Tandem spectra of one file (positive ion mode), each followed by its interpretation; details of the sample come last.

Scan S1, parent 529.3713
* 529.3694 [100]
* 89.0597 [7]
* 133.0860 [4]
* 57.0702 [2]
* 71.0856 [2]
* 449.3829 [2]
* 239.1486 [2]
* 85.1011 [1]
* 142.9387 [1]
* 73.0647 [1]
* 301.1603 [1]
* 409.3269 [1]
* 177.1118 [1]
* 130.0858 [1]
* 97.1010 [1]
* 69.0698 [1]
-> Ion C27H54NaO8+, likely [M+Na]+ of C27H54O8; structure open. This ion alone may not settle the call. (p = 0.75). Retention time: 497 s.
Annotated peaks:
- 529.3694 C27H54NaO8+ precursor
- 449.3829 C25H53O6+ (C2HNaO2 lost)
- 239.1486 C10H23O6+
- 97.1010 C7H13+
- 85.1011 C6H13+
- 73.0647 C4H9O+
- 71.0856 C5H11+
- 69.0698 C5H9+
- 57.0702 C4H9+

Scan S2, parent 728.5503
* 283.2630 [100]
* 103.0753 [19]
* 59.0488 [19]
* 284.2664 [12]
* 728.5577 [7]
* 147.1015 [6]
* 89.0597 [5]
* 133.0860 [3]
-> Small ions: 147.1015 C7H15O3+, 103.0753 C5H11O2+, 59.0488 C3H7O+. Formula candidates: C41H80NO5P2+, score 0.25; C37H78NO12+, score 0.11. Retention time: 524 s.

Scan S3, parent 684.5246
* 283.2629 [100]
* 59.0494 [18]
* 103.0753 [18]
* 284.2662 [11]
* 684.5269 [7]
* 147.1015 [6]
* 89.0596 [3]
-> Tentatively CCCCCCCCCCCCCCCC(=O)OCCOCCOCCOCCOCCOCCOCCOCCOCCOC or a related isomer (C35H70O11, [M+NH4]+). (p = 0.66). Retention time: 526 s.
Chance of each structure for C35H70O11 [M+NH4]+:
- CCCCCCCCCCCCCCCC(=O)OCCOCCOCCOCCOCCOCCOCCOCCOCCOC: 0.66
- other: 0.34
Annotated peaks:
- 684.5269 C35H74NO11+ precursor
- 283.2629 C18H35O2+
- 147.1015 C7H15O3+
- 103.0753 C5H11O2+
- 59.0494 C3H7O+

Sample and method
Source given for the study: built environment
Mass spectrometer: Q Exactive
Surface location: couch_Rarmrest
Extract: 50% ethanol
Material: cloth surface swab
Method: C18 positive ESI Q Exactive Plus
Setting: office building
Data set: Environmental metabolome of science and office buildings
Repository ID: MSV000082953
